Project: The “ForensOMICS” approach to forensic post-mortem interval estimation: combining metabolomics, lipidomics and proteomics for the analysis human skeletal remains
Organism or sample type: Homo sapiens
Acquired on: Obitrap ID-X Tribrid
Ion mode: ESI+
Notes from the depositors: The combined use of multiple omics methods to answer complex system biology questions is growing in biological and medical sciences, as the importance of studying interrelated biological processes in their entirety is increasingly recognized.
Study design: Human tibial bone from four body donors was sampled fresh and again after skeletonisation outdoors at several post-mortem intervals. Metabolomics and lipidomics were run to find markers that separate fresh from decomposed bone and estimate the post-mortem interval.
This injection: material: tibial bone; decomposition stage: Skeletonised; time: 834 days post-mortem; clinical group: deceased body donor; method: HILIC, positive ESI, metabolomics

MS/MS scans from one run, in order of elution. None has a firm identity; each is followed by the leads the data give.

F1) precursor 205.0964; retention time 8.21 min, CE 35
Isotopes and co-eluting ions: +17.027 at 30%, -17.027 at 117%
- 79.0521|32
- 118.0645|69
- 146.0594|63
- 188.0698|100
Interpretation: Precursor loses NH3 to 188.0698. [M+H]+ of C11H12N2O2; a weak lead is Tryptophan, NC(Cc1c[nH]c2ccccc12)C(=O)O or something close to it.
Candidates for C11H12N2O2 [M+H]+, with the chance of each: Tryptophan, NC(Cc1c[nH]c2ccccc12)C(=O)O (0.47); 2-(1H-indol-3-ylmethylamino)acetic acid, O=C(O)CNCc1c[nH]c2ccccc12 (0.10); other (0.43)

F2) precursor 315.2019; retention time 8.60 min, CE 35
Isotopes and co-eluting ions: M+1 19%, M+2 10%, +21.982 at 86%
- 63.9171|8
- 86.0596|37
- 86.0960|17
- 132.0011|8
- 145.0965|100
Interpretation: Tentative composition C14H27N4O4+. Another ion of the same compound would help confirm this.

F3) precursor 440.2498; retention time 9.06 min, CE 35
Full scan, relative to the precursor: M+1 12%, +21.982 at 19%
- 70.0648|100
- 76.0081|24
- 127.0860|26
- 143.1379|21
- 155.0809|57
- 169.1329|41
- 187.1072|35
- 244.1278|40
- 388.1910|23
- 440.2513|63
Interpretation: No formula scored well. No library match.

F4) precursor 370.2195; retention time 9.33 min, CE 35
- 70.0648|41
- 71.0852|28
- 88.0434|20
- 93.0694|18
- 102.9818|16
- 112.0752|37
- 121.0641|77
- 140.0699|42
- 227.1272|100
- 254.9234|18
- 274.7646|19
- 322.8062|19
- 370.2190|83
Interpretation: No formula scored well. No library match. The spectrum may be mixed.

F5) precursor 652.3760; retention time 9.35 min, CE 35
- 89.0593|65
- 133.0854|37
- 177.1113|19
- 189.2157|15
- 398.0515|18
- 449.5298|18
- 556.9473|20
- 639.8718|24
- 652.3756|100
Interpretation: No formula scored well. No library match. The spectrum may be mixed.

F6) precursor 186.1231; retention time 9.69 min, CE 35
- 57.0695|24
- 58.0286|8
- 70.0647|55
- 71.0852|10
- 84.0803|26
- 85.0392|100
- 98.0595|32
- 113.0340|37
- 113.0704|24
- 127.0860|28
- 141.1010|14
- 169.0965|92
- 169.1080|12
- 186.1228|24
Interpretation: Precursor loses NH3 to 169.0965. No formula scored well. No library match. The spectrum may be mixed.

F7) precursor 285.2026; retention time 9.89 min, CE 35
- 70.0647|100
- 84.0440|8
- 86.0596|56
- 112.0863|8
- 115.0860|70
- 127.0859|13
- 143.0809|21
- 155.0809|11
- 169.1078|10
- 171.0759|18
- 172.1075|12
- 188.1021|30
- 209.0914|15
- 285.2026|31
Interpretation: No formula scored well. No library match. The spectrum may be mixed.

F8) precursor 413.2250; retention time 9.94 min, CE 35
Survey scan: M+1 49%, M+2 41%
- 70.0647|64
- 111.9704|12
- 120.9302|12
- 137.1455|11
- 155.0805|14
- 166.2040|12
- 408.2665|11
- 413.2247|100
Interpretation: No formula scored well. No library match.

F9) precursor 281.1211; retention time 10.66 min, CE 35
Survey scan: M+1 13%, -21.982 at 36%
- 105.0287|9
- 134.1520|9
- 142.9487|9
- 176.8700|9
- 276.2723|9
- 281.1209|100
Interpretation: Tentative composition C10H18N4NaO4+. Another ion of the same compound would help confirm this.

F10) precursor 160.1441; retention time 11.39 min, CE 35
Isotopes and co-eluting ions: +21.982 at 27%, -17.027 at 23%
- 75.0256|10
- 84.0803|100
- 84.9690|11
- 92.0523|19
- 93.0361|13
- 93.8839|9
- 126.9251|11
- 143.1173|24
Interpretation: Precursor loses NH3 to 143.1173. Composition C7H18N3O+; not identified further. A better scan would help confirm this.

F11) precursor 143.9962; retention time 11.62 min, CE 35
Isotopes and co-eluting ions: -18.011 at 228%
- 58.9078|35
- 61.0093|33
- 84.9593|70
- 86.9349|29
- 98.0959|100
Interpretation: Likely inorganic or metal-containing ion. A better scan would help confirm this.

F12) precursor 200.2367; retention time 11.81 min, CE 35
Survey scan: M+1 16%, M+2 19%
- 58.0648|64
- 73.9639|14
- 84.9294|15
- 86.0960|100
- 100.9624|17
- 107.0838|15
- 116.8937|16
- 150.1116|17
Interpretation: Composition C13H30N+; not identified further. Class: Organonitrogen compounds. A better scan would help confirm this.
Candidates for C13H30N [M]+, with the chance of each: triethyl(heptyl)azanium, CCCCCCC[N+](CC)(CC)CC (0.11); diethyl-methyl-octylazanium, CCCCCCCC[N+](C)(CC)CC (0.08); other (0.81)

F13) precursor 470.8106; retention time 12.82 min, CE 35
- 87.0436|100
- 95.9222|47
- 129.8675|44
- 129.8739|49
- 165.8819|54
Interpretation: Likely inorganic or metal-containing ion.
